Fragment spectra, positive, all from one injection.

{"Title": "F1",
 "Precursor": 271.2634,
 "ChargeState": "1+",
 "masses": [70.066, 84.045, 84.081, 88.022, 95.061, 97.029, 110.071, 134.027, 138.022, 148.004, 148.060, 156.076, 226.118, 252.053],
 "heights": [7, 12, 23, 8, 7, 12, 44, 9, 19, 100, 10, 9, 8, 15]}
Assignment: Low-mass fragments fit 70.066 C4H8N+. Elutes at 0.2 min.

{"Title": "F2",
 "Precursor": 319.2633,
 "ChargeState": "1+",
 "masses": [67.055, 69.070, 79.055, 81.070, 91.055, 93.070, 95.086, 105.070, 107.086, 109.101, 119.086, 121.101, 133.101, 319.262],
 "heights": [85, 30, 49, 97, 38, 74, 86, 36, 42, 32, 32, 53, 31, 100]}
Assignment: A weak lead: FA 20:3;O methyl ester, C21H36O3, [M+H-H2O]+. Elutes at 0.2 min.
Fragment ions: m/z 67.055 C5H7+ | m/z 69.070 C5H9+ | m/z 79.055 C6H7+ | m/z 81.070 C6H9+ | m/z 91.055 C7H7+ | m/z 93.070 C7H9+ | m/z 95.086 C7H11+ | m/z 105.070 C8H9+ | m/z 107.086 C8H11+ | m/z 109.101 C8H13+ | m/z 119.086 C9H11+ | m/z 121.101 C9H13+ | m/z 133.101 C10H13+ | m/z 319.262 C21H35O2+ precursor

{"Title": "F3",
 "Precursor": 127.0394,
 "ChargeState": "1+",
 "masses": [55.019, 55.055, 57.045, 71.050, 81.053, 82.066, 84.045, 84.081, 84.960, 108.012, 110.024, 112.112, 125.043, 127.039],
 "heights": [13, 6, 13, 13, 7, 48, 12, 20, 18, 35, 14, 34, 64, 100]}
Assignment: Low-mass fragments fit 71.050 C4H7O+, 57.045 C2H5N2+, 55.055 C4H7+, 55.019 C3H3O+. Elutes at 0.4 min.

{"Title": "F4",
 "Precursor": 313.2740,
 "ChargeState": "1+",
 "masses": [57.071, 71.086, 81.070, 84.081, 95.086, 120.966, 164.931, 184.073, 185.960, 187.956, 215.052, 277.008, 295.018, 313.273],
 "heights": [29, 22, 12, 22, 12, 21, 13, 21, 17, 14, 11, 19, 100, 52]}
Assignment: Low-mass fragments fit 95.086 C7H11+, 84.081 C5H10N+, 81.070 C6H9+, 71.086 C5H11+, 57.071 C4H9+. Elutes at 0.2 min.

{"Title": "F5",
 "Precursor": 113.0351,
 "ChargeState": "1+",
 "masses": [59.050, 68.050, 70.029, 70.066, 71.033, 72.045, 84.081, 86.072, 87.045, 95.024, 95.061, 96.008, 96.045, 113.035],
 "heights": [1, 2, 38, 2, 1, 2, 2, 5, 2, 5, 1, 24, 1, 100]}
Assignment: [M+H]+ of C4H4N2O2, probably Uracil, O=c1cc[nH]c(=O)[nH]1. This scan alone may not settle the call. Elutes at 0.4 min.
Fragment ions: m/z 70.029 C3H4NO+ | m/z 95.024 C4H3N2O+ | m/z 96.008 C4H2NO2+ | m/z 113.035 C4H5N2O2+ precursor
Candidates for C4H4N2O2 [M+H]+, with the chance of each: Uracil, O=c1cc[nH]c(=O)[nH]1, p=0.77 | something else, p=0.23

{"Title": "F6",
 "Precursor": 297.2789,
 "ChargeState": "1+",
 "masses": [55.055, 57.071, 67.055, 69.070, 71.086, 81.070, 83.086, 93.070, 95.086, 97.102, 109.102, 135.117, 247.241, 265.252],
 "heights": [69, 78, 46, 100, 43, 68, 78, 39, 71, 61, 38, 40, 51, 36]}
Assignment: A weak lead: FA 18:1 methyl ester, C19H36O2, [M+H]+. Elutes at 0.2 min.
Fragment ions: m/z 55.055 C4H7+ | m/z 57.071 C4H9+ | m/z 67.055 C5H7+ | m/z 69.070 C5H9+ | m/z 71.086 C5H11+ | m/z 81.070 C6H9+ | m/z 83.086 C6H11+ | m/z 93.070 C7H9+ | m/z 95.086 C7H11+ | m/z 97.102 C7H13+ | m/z 109.102 C8H13+ | m/z 135.117 C10H15+ | m/z 247.241 C18H31+ | m/z 265.252 C18H33O+

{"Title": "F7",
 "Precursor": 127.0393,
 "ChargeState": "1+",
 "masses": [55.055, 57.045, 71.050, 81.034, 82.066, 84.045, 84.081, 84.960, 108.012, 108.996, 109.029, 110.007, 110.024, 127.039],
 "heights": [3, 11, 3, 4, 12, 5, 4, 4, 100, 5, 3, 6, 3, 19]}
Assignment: The ion is C6H7O3+. This scan alone may not settle the call. Elutes at 0.2 min.

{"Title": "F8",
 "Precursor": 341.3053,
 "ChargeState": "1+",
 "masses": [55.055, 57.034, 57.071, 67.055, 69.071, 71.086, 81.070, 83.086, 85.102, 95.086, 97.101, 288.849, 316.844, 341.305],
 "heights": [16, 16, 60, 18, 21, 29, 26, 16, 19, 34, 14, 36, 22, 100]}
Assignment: Probably MG 18:0, C21H42O4, as [M+H-H2O]+. Elutes at 0.2 min.
Fragment ions: m/z 55.055 C4H7+ | m/z 57.034 C3H5O+ | m/z 57.071 C4H9+ | m/z 67.055 C5H7+ | m/z 69.071 C5H9+ | m/z 71.086 C5H11+ | m/z 81.070 C6H9+ | m/z 83.086 C6H11+ | m/z 85.102 C6H13+ | m/z 95.086 C7H11+ | m/z 97.101 C7H13+ | m/z 341.305 C21H41O3+ precursor

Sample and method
Organism or sample type: Mus musculus
MS platform: Q Exactive Plus
Treatment: vehicle
Intestine segment position: A
Material: large intestine tissue
Health: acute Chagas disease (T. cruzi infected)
Time: 10 days of treatment
Project: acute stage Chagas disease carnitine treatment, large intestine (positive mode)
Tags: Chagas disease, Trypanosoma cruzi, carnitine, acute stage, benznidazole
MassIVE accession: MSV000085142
